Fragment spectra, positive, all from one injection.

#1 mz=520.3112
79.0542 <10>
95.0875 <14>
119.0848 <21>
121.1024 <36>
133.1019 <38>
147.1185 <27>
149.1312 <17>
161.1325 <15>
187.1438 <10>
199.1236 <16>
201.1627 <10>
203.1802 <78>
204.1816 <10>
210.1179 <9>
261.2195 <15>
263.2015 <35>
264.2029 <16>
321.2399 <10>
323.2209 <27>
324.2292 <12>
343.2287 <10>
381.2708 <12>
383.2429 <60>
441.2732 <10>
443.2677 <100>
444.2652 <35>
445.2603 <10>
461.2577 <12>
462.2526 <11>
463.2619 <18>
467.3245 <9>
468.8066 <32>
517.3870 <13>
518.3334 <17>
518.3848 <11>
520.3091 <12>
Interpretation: Ion formula C25H46NO10+; adduct and structure open. A better scan would help confirm this. Eluted at 348 s.

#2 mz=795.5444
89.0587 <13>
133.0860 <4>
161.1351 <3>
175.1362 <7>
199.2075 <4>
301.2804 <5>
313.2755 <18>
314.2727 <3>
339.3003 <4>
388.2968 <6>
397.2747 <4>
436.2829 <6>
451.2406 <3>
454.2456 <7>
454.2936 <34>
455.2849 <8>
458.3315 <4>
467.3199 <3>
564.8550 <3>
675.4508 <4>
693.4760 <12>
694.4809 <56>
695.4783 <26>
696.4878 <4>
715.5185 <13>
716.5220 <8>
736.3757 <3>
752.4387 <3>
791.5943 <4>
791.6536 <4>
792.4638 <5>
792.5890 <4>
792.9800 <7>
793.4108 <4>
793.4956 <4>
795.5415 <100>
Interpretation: Tentative composition C39H80NaO14+. Another ion of the same compound would help confirm this. Eluted at 348 s.

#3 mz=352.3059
81.0666 <3>
82.9267 <4>
83.0884 <3>
85.0998 <6>
89.0595 <32>
95.0168 <3>
95.0878 <4>
105.0345 <3>
107.0690 <8>
121.1032 <3>
122.0705 <3>
133.0862 <21>
135.0919 <2>
145.1011 <5> = C11H13+
151.0978 <10>
151.1463 <5>
152.1505 <4>
177.1139 <15>
195.1221 <100> = C8H19O5+
196.1267 <5>
199.0451 <2>
228.8302 <4>
231.2707 <4>
238.1154 <2>
272.1915 <3>
273.2460 <3>
283.1250 <3>
291.1973 <3>
292.2038 <4>
293.1699 <3>
303.2686 <2>
327.1797 <3>
335.1895 <2>
335.2810 <63>
336.2820 <8>
350.3198 <4>
Interpretation: Tentative composition C18H42NO5+. Another ion of the same compound would help confirm this. Eluted at 350 s.

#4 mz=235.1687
91.0393 <1>
123.0455 <2>
131.0808 <2>
174.9634 <1>
179.0766 <1>
179.1060 <22> = C11H15O2+ loss of C4H8
180.1153 <2>
181.1076 <2>
197.1162 <2>
201.8643 <1>
206.1873 <1>
209.1127 <2>
217.1034 <1>
220.0485 <3>
220.1287 <2>
231.0020 <2>
235.1683 <100> = C15H23O2+ precursor
Interpretation: [M+H]+ of C15H22O2, probably 3,5-Ditert-butyl-4-hydroxybenzaldehyde, CC(C)(C)c1cc(C=O)cc(C(C)(C)C)c1O. A better scan would help confirm this. Eluted at 351 s.
Possible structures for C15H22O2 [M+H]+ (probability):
  0.74 3,5-Ditert-butyl-4-hydroxybenzaldehyde, CC(C)(C)c1cc(C=O)cc(C(C)(C)C)c1O
  0.11 3,5-Di-tert-butylsalicylaldehyde, CC(C)(C)c1cc(C=O)c(O)c(C(C)(C)C)c1
  0.15 not listed

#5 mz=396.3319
85.1030 <8>
87.0445 <3>
89.0595 <40> = C4H9O2+
133.0856 <37>
141.1602 <6>
165.1740 <3>
177.1134 <12>
178.1170 <2>
185.1936 <5>
195.1218 <2>
210.0159 <2>
221.1384 <3>
229.2149 <2>
230.2197 <2>
235.1663 <2>
239.1012 <2>
239.1482 <75> = C10H23O6+
240.1510 <6>
273.2431 <3>
296.2982 <3>
379.3047 <100> = C20H43O6+ loss of NH3
379.3992 <3>
380.3120 <28>
381.3135 <4>
396.3261 <8>
Interpretation: [M+NH4]+ of C20H42O6; a weak lead is 2-[2-[2-[2-(2-decoxyethoxy)ethoxy]ethoxy]ethoxy]ethanol, CCCCCCCCCCOCCOCCOCCOCCOCCO or something close to it. Likely class: Organooxygen compounds. Eluted at 352 s.
Possible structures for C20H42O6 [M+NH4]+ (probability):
  0.53 2-[2-[2-[2-(2-decoxyethoxy)ethoxy]ethoxy]ethoxy]ethanol, CCCCCCCCCCOCCOCCOCCOCCOCCO
  0.06 CCCCC(C)CCCCOCCOCCOCCOCCOCCO
  0.04 CCCCCC(CCC)COCCOCCOCCOCCOCCO
  0.37 not listed

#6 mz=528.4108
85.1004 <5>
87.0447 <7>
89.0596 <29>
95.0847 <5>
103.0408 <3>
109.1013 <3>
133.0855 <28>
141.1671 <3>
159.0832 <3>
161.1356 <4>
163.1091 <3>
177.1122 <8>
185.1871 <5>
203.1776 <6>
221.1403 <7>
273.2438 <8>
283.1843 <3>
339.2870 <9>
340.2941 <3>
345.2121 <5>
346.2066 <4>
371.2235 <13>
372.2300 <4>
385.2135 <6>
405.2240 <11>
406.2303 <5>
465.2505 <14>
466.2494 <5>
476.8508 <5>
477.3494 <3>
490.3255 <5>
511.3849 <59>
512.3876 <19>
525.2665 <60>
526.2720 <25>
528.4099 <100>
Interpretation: Likely formula C26H54O9 ([M+NH4]+, ion C26H58NO9+). Eluted at 353 s.

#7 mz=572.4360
83.0879 <4>
85.1003 <8> = C6H13+
87.0434 <5> = C4H7O2+
89.0596 <31> = C4H9O2+
90.0616 <3>
99.0434 <3> = C5H7O2+
99.1175 <7> = C7H15+
131.0677 <3>
133.0854 <36>
141.1691 <8>
177.1111 <17>
221.1384 <10> = C10H21O5+
229.2148 <4> = C14H29O2+
257.2494 <3>
261.7831 <3>
265.1662 <3>
273.2490 <3>
283.2116 <3>
301.2722 <3> = C18H37O3+
315.1291 <3>
415.2477 <11>
495.3938 <6>
521.3762 <5>
521.8781 <4>
523.3489 <3>
529.9005 <3>
531.8697 <12>
532.3329 <3>
534.3381 <5>
534.8426 <7>
535.3435 <4>
552.3701 <3>
555.4099 <32> = C28H59O10+ loss of NH3
556.4077 <6> = C27H58NO10+ loss of CH4
570.3285 <3>
572.4340 <100> = C28H62NO10+ precursor
Interpretation: [M+NH4]+ of C28H58O10; a weak lead is CCCCCCCCCCOCCOCCOCCOCCOCCOCCOCCOCCOCCO or something close to it. Eluted at 353 s.
Possible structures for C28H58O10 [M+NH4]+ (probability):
  0.38 CCCCCCCCCCOCCOCCOCCOCCOCCOCCOCCOCCOCCO
  0.62 not listed

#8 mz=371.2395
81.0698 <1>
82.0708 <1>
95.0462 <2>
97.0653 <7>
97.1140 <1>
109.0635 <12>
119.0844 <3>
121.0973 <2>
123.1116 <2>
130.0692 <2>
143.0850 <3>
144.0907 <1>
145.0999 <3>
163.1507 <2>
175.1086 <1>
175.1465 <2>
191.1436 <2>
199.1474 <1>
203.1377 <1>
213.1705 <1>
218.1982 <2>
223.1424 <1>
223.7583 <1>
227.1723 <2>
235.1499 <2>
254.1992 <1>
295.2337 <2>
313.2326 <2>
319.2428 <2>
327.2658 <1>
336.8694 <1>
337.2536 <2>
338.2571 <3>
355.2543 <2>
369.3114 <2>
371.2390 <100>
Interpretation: Small ions: 143.0850 C11H11+, 97.0653 C6H9O+, 81.0698 C6H9+. Eluted at 354 s.

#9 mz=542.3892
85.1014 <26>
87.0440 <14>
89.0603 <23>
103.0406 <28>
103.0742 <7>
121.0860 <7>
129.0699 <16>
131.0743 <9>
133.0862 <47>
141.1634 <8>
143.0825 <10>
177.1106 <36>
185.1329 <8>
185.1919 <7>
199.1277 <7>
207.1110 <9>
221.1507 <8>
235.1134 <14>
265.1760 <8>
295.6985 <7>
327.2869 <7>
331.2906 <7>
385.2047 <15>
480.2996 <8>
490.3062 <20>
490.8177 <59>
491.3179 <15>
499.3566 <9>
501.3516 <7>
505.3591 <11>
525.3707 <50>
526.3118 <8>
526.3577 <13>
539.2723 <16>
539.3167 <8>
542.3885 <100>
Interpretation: Ion formula C26H56NO10+; adduct and structure open. A better scan would help confirm this. Eluted at 354 s.

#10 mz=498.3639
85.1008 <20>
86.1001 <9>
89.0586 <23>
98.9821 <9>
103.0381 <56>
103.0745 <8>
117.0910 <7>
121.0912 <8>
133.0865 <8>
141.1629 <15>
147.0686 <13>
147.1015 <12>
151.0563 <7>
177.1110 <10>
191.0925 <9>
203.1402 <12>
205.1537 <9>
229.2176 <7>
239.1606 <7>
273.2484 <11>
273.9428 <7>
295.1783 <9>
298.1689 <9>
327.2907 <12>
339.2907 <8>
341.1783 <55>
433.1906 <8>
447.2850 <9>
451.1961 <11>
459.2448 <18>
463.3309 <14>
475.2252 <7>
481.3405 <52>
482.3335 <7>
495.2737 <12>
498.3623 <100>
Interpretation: Ion formula C24H52NO9+; adduct and structure open. A better scan would help confirm this. Eluted at 354 s.

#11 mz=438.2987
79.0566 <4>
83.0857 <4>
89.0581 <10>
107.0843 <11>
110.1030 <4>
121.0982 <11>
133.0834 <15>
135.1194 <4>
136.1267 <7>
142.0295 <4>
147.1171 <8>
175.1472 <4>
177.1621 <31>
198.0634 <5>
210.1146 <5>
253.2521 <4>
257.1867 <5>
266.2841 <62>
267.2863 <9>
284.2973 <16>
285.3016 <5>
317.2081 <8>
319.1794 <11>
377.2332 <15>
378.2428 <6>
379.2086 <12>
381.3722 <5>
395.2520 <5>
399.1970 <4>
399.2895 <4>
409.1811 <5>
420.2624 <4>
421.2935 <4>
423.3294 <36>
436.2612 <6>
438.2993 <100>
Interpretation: Ion formula C21H45NO6P+; adduct and structure open. A better scan would help confirm this. Eluted at 356 s.

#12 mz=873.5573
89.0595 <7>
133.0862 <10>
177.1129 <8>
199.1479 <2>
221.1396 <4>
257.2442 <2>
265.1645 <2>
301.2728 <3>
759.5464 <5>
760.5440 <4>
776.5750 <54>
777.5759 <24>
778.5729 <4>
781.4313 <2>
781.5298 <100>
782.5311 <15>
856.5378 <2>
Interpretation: Small ions: 89.0595 C4H9O2+. Eluted at 357 s.

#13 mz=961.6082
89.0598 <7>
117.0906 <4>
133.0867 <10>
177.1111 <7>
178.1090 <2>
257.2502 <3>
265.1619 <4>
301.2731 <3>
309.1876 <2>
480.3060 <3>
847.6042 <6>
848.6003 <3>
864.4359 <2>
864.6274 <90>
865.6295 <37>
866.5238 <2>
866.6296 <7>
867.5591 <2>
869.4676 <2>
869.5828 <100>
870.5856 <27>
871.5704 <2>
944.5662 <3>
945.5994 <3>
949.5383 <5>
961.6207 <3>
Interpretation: Small ions: 89.0598 C4H9O2+. Eluted at 358 s.

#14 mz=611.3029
89.0591 <10> = C4H9O2+
117.0682 <2>
124.0825 <3>
133.0852 <8>
144.0792 <3>
146.0955 <4>
147.1178 <4>
159.1165 <3> = C12H15+
165.0892 <4> = C8H14NaO2+
177.1111 <3>
187.1456 <3>
188.0964 <2>
213.1616 <2>
221.1372 <3> = C10H21O5+
229.1955 <11> = C17H25+
265.1664 <3>
371.2182 <6> = C21H32NaO4+
431.1616 <2>
431.2403 <8> = C23H36NaO6+
432.2558 <3>
489.2866 <3> = C28H41O7+
490.2858 <3>
491.2608 <11>
492.2650 <6>
549.3070 <3>
551.2817 <23> = C27H44NaO10+ loss of C2H4O2
552.2891 <3>
553.2875 <3>
564.9138 <2>
573.4139 <7>
573.9138 <3>
607.8096 <3>
608.3156 <5>
608.3810 <3>
609.3317 <13>
611.3026 <100> = C29H48NaO12+ precursor
Interpretation: Tentative composition C29H48NaO12+. A better scan would help confirm this. Eluted at 359 s.

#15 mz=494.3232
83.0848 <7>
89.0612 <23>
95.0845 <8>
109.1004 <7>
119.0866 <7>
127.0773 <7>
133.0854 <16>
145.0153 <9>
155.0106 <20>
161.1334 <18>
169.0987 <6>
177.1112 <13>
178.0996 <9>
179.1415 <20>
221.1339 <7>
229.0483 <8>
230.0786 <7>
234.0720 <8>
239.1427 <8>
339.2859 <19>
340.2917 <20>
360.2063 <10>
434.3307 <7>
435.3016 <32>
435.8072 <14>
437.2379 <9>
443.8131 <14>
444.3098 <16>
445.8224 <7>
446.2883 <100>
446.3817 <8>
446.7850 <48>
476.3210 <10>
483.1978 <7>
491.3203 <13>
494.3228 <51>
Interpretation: Tentative composition C24H49NO7P+. A better scan would help confirm this. Eluted at 359 s.

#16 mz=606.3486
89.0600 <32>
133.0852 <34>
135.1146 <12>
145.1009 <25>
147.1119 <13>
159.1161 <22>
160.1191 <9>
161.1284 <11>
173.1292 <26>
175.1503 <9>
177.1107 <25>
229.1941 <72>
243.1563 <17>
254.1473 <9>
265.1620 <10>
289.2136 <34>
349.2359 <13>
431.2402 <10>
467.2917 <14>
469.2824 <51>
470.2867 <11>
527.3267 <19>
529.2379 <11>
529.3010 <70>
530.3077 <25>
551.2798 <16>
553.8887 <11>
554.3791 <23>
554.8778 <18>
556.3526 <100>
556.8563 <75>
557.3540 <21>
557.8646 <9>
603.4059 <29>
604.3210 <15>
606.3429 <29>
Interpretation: Tentative composition C29H52NO12+. A better scan would help confirm this. Eluted at 359 s.

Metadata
Organism or sample type: Homo sapiens
Mass spectrometer: maXis impact HD
Material: stool (fecal swab)
Method: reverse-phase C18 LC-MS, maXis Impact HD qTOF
Extract: 90% ethanol-water
Study: American Gut Phase 1 - Metabolomics
